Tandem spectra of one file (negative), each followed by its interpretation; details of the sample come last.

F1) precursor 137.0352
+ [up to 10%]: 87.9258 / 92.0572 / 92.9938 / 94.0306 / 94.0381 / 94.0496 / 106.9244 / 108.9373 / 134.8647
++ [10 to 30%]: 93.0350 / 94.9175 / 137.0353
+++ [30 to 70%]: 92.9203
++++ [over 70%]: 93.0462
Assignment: Ion C6H5N2O2-, likely [M-H]- of C6H6N2O2; structure open. This scan alone may not settle the call. The spectrum may be mixed. Retention time: 3.2 min. Collision energy 40.
Assigned peaks: 93.0462: C5H5N2-; 137.0353: C6H5N2O2- precursor
Chance of each structure for C6H6N2O2 [M-H]-: Urocanic acid, O=C(O)C=Cc1cnc[nH]1: 0.22; 2-aminonicotinic acid, Nc1ncccc1C(=O)O: 0.06; 2-(2H-pyrimidin-5-ylidene)acetic acid, O=C(O)C=C1C=NCN=C1: 0.05; 1H-1,4-diazepine-2-carboxylic acid, O=C(O)C1=CN=CC=CN1: 0.04; none of these: 0.63

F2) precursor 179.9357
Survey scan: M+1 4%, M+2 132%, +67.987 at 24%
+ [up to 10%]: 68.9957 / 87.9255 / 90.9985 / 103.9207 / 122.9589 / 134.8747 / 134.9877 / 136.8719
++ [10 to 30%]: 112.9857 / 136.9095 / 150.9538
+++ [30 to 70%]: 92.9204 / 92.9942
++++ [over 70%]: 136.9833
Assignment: Likely inorganic or metal-containing ion. Retention time: 3.2 min. Collision energy 40.

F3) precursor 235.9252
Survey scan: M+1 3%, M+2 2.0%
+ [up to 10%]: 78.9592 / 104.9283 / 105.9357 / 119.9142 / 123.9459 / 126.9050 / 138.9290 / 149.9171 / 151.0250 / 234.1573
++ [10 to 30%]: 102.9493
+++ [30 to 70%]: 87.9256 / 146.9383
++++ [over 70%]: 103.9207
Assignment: Likely inorganic or metal-containing ion. Retention time: 3.3 min. Collision energy 40.

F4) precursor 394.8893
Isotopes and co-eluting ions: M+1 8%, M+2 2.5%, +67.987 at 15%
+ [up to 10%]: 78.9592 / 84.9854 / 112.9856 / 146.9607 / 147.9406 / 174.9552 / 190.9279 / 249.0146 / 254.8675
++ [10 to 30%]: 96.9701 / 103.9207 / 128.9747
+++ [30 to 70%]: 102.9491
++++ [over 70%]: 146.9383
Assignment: Likely inorganic or metal-containing ion. Retention time: 3.3 min. Collision energy 40.

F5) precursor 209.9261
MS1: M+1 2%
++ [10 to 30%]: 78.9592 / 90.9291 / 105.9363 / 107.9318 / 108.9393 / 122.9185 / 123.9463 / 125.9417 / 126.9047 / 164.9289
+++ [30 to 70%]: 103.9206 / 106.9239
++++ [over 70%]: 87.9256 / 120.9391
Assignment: Likely inorganic or metal-containing ion. Retention time: 3.3 min. Collision energy 40.

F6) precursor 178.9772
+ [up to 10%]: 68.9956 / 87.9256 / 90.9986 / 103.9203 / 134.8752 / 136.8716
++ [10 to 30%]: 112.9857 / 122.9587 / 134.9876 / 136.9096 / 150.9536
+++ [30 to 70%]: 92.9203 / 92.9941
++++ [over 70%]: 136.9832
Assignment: Likely inorganic or metal-containing ion. The spectrum may be mixed. Retention time: 3.3 min. Collision energy 40.

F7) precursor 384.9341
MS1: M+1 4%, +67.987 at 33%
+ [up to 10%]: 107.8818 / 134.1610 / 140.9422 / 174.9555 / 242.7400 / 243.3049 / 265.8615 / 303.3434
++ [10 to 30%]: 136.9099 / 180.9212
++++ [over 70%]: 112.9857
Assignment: Reads as salt cluster ion (C6O6F9Na2-). Retention time: 3.2 min. Collision energy 40.

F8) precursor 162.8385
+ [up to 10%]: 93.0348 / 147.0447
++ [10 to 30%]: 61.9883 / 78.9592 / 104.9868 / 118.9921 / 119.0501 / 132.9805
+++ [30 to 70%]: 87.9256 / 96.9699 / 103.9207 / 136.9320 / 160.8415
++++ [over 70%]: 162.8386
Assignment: Likely inorganic or metal-containing ion. Retention time: 3.2 min. Collision energy 40.

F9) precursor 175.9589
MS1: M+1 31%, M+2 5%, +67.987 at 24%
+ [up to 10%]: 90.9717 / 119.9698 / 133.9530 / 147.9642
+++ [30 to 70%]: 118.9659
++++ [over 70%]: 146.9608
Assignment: Likely inorganic or metal-containing ion. Retention time: 3.3 min. Collision energy 40.

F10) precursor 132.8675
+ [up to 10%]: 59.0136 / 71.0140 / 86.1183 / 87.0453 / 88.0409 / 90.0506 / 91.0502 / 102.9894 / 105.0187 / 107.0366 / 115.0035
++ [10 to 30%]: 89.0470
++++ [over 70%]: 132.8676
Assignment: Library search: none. Formula: undetermined. Retention time: 3.2 min. Collision energy 40.

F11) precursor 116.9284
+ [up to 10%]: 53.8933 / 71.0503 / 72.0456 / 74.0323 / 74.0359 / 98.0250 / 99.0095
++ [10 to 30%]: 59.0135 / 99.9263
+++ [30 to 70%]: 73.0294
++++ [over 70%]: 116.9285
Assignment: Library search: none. Formula: undetermined. The spectrum may be mixed. Retention time: 3.3 min. Collision energy 40.

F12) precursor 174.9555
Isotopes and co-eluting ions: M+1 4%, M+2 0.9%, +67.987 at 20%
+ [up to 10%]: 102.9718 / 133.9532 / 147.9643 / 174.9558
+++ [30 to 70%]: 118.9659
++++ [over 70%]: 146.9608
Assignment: Reads as calcium adduct ion (CaC3H3O6-). Retention time: 3.3 min. Collision energy 40.

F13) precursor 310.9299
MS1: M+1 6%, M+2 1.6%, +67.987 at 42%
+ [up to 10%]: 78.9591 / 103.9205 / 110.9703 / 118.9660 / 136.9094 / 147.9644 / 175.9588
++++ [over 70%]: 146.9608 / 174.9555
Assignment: Likely inorganic or metal-containing ion. Retention time: 3.3 min. Collision energy 40.

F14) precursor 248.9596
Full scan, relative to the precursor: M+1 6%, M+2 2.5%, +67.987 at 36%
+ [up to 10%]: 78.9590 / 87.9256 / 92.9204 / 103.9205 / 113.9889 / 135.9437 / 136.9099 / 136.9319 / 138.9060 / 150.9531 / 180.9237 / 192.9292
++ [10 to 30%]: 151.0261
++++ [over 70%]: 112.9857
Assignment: Likely inorganic or metal-containing ion. Retention time: 3.3 min. Collision energy 40.

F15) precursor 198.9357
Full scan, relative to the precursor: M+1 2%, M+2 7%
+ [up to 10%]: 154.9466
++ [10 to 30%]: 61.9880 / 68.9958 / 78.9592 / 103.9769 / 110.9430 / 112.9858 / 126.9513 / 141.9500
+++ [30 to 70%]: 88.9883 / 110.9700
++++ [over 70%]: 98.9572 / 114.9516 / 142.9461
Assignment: Likely inorganic or metal-containing ion. Retention time: 3.2 min. Collision energy 40.

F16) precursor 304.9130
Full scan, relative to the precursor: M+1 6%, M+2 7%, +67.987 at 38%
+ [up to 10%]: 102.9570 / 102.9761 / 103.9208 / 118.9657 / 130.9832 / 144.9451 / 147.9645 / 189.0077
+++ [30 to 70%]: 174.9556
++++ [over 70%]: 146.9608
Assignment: Likely inorganic or metal-containing ion. Retention time: 3.3 min. Collision energy 40.

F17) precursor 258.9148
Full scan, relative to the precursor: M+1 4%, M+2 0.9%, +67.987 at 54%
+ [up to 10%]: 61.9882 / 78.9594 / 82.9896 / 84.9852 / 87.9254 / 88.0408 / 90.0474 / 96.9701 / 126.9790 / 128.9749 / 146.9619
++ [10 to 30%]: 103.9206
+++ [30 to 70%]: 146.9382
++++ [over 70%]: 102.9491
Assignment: Likely inorganic or metal-containing ion. Retention time: 3.3 min. Collision energy 40.

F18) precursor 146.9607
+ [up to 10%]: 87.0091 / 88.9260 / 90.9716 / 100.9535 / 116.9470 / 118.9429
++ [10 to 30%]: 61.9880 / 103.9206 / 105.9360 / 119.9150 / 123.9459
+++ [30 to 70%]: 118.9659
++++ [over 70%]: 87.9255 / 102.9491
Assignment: Likely inorganic or metal-containing ion. The spectrum may be mixed. Retention time: 3.2 min. Collision energy 40.

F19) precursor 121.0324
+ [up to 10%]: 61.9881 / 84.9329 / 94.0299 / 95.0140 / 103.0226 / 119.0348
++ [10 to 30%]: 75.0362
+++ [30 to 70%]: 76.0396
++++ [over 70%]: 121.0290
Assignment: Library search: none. Formula: undetermined. The spectrum may be mixed. Retention time: 3.2 min. Collision energy 40.

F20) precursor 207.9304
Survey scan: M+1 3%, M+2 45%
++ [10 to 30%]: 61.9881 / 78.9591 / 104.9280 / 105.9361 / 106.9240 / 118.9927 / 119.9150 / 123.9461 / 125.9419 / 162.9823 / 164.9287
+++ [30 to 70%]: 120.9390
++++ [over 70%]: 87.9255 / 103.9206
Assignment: Likely inorganic or metal-containing ion. Retention time: 3.2 min. Collision energy 40.

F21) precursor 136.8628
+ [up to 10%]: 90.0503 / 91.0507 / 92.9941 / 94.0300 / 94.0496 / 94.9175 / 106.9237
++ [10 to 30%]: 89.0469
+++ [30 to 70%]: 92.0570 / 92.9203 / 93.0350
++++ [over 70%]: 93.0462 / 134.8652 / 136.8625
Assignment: Likely inorganic or metal-containing ion. The spectrum may be mixed. Retention time: 3.3 min. Collision energy 40.

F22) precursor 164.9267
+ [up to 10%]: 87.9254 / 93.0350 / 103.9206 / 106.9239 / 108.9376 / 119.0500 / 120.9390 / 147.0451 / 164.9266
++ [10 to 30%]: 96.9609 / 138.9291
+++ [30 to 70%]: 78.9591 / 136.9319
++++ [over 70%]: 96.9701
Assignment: Likely inorganic or metal-containing ion. The spectrum may be mixed. Retention time: 3.3 min. Collision energy 40.

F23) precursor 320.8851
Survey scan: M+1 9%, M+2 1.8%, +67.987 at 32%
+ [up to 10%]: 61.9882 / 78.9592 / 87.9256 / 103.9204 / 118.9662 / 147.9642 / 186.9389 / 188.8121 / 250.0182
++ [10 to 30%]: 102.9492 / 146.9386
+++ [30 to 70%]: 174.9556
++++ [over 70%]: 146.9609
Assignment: Likely inorganic or metal-containing ion. Retention time: 3.3 min. Collision energy 40.

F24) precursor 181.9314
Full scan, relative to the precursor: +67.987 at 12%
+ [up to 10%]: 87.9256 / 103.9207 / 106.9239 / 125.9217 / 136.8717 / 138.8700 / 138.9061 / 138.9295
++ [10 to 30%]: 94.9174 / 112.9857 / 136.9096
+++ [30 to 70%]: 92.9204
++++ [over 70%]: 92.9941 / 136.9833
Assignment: Likely inorganic or metal-containing ion. Retention time: 3.1 min. Collision energy 40.

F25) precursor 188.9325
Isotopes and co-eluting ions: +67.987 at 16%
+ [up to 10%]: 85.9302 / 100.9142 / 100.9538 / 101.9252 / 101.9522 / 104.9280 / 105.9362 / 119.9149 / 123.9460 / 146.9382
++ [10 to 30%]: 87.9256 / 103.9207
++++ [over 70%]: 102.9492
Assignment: Likely inorganic or metal-containing ion. Retention time: 3.3 min. Collision energy 40.

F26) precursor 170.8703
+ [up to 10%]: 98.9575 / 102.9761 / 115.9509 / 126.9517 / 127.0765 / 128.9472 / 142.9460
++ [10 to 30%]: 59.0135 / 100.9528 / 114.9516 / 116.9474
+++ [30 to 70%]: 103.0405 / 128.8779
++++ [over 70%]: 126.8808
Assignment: Likely inorganic or metal-containing ion. The spectrum may be mixed. Retention time: 3.2 min. Collision energy 40.

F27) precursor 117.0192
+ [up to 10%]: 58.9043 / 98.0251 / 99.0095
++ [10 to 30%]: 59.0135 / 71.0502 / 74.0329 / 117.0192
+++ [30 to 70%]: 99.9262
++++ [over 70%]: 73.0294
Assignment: Composition C4H5O4-; not identified further. This scan alone may not settle the call. The spectrum may be mixed. Retention time: 3.3 min. Collision energy 40.
Assigned peaks: 59.0135: C2H3O2-; 73.0294: C3H5O2-; 99.0095: C4H3O3-; 117.0192: C4H5O4- precursor

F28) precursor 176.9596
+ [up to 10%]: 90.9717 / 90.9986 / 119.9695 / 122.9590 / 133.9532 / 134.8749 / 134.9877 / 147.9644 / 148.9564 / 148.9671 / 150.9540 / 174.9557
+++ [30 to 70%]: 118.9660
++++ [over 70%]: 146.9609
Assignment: Likely inorganic or metal-containing ion. The spectrum may be mixed. Retention time: 3.3 min. Collision energy 40.

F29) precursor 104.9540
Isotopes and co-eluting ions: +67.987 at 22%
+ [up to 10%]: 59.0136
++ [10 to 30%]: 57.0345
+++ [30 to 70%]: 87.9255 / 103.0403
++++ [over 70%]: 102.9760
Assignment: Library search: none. Formula: undetermined. Retention time: 3.2 min. Collision energy 40.

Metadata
Organism: Caenorhabditis elegans
Fraction: 4.5-5 min
Treatment: heat shock
Method: negative mode
Sample: fractionation: fraction 4.5-5 min
Project: Heatshock response of C. elegans using IROA (II)
